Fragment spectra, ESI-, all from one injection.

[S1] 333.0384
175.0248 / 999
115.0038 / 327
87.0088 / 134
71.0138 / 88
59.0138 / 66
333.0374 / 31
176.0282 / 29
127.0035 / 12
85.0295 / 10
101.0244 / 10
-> Small ions: 115.0038 C4H3O4-, 87.0088 C3H3O3-, 71.0138 C3H3O2-, 59.0138 C2H3O2-. Collision energy 27.5.

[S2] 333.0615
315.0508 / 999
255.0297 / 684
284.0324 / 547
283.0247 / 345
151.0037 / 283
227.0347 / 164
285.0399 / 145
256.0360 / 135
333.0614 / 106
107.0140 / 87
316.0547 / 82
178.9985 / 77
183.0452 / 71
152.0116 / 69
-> Ion C16H13O8-, likely [M-H]- of C16H14O8; structure open. Collision energy 27.5.

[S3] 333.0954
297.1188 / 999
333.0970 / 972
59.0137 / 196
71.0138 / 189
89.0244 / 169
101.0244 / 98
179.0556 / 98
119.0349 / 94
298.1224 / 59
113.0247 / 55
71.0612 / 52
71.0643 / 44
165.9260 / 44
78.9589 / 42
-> Ion C11H22ClO9-, likely [M+Cl]- of C11H22O9; structure open. Collision energy 27.5.

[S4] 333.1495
333.1491 / 999 (C22H21O3- (precursor))
227.0712 / 334 (C14H11O3-)
318.1257 / 114
93.0344 / 113 (C6H5O-)
317.1183 / 59
225.0562 / 51 (C14H9O3-)
199.0764 / 48 (C13H11O2-)
225.0915 / 41
212.0836 / 37
211.0751 / 22
228.0742 / 21
183.0812 / 20 (C13H11O-)
289.0861 / 20
209.0599 / 18
-> Ion C22H21O3-, likely [M-H]- of C22H22O3; structure open. Estimated probability 0.81. Collision energy 27.5.

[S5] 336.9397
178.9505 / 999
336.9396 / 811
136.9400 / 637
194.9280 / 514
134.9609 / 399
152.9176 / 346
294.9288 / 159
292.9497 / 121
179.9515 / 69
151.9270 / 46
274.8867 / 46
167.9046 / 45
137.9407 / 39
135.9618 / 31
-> Likely inorganic or metal-containing ion. Estimated probability 0.80. Collision energy 27.5.

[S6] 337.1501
59.0137 / 999 (C2H3O2-)
165.0399 / 39
327.1823 / 13
60.0168 / 12
117.8461 / 12
228.0485 / 11
-> Best ion formula, uncertain: C14H25O9-. Estimated probability 0.87. Collision energy 27.5.

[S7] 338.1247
176.0351 / 999 (C9H6NO3-)
175.0273 / 581 (C9H5NO3-•)
59.0137 / 208 (C2H3O2-)
71.0138 / 119 (C3H3O2-)
89.0244 / 114 (C3H5O3-)
101.0243 / 86 (C4H5O3-)
158.0611 / 75 (C10H8NO-)
119.0349 / 61 (C4H7O4-)
113.0246 / 51 (C5H5O3-)
146.0247 / 50
177.0391 / 48
148.0405 / 37
161.0718 / 37
92.0505 / 32
-> Ion C16H20NO7-, likely [M-H]- of C16H21NO7; structure open. Estimated probability 0.77. Collision energy 27.5.

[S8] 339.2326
163.1128 / 999 (C11H15O-)
339.2325 / 514 (C23H31O2- (precursor))
164.1160 / 58
70.0966 / 13
-> [M-H]- of C23H32O2; probably 2,2`-Methylenebis(6-tert-butyl-p-cresol), Cc1cc(Cc2cc(C)cc(C(C)(C)C)c2O)c(O)c(C(C)(C)C)c1 or a near isomer. Class: Benzene and substituted derivatives. Estimated probability 0.80. Collision energy 27.5.
Chance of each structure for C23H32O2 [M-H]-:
- 2,2`-Methylenebis(6-tert-butyl-p-cresol), Cc1cc(Cc2cc(C)cc(C(C)(C)C)c2O)c(O)c(C(C)(C)C)c1 (0.48)
- 2-[(2-hydroxy-5-pentylphenyl)methyl]-4-pentylphenol, CCCCCc1ccc(O)c(Cc2cc(CCCCC)ccc2O)c1 (0.03)
- CCCCc1ccc(C)c(Cc2c(C)ccc(CCCC)c2O)c1O (0.03)
- none of these (0.46)

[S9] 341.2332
341.2329 / 999 (C19H33O5- (precursor))
225.1495 / 263 (C13H21O3-)
193.1234 / 189 (C12H17O2-)
97.0658 / 133 (C6H9O-)
171.1026 / 105 (C9H15O3-)
243.1600 / 101 (C13H23O4- loss of C6H10O)
59.0138 / 39 (C2H3O2-)
211.1340 / 37 (C12H19O3-)
267.0654 / 37
84.0216 / 24
69.0346 / 22 (C4H5O-)
83.0501 / 19 (C5H7O-)
89.0242 / 18 (C3H5O3-)
125.0971 / 18 (C8H13O-)
-> Tentatively the lipid FA 18:2;O3 methyl ester (C19H34O5, [M-H]-). Estimated probability 0.57. Collision energy 27.5.

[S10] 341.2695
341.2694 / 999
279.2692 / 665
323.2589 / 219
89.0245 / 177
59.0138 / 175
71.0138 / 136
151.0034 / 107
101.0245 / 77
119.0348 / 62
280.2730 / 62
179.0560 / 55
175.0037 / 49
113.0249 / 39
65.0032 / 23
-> Ion C20H37O4-, likely [M-H]- of C20H38O4; structure open. Collision energy 27.5.

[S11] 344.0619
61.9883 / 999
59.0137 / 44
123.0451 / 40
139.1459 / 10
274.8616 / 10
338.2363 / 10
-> Tentative formulas, best first: C13H14NO10- 0.63. Assuming C13H14NO10-: peaks explained: 123.0451 C7H7O2-, 59.0137 C2H3O2-. Collision energy 27.5.

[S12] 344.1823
309.1451 / 999
130.0873 / 898 (C6H12NO2-)
300.1561 / 659
59.0137 / 597 (C2H3O2-)
157.1345 / 384 (C8H17N2O-)
326.1718 / 380
214.1558 / 343 (C10H20N3O2-)
256.1059 / 273
116.0715 / 238 (C5H10NO2-)
98.0247 / 228 (C4H4NO2-)
344.1813 / 225 (C15H26N3O6- (precursor))
152.0716 / 218 (C8H10NO2-)
123.0456 / 209 (C7H7O2-)
181.0464 / 200 (C4H9N2O6-)
-> Ion C15H26N3O6-, likely [M-H]- of C15H27N3O6; structure open. Estimated probability 0.98. Collision energy 27.5.

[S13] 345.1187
123.0452 / 999 (C7H7O2-)
59.0138 / 945 (C2H3O2-)
124.0167 / 58
124.0486 / 47
161.0459 / 47 (C6H9O5-)
71.0137 / 42 (C3H3O2-)
309.0825 / 36
166.9983 / 31
113.0244 / 30
105.0347 / 26
139.0399 / 26
95.0502 / 24
89.0245 / 22
101.0243 / 22
-> Tentatively Gastrodin, OCc1ccc(OC2OC(CO)C(O)C(O)C2O)cc1 or a related isomer (C13H18O7, [M+CH3COO]-). Estimated probability 0.67. Collision energy 27.5.
Chance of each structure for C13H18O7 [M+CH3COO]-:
- Gastrodin, OCc1ccc(OC2OC(CO)C(O)C(O)C2O)cc1 (0.67)
- Cc1cc(O)cc(OC2OC(CO)C(O)C(O)C2O)c1 (0.03)
- none of these (0.30)

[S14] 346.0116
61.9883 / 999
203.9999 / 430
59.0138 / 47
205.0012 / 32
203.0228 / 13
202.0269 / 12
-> Unknown. Collision energy 27.5.

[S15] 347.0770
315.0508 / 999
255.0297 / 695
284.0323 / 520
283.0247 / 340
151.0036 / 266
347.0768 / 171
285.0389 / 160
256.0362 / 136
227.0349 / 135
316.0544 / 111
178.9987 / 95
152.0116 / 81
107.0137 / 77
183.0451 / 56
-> Ion C17H15O8-, likely [M-H]- of C17H16O8; structure open. Collision energy 27.5.

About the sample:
Species named by the depositors: Bletilla striata
Acquired on: Q Exactive
Project: Reference metabolome of Bletilla striata, several tissues, redundant spectra removed
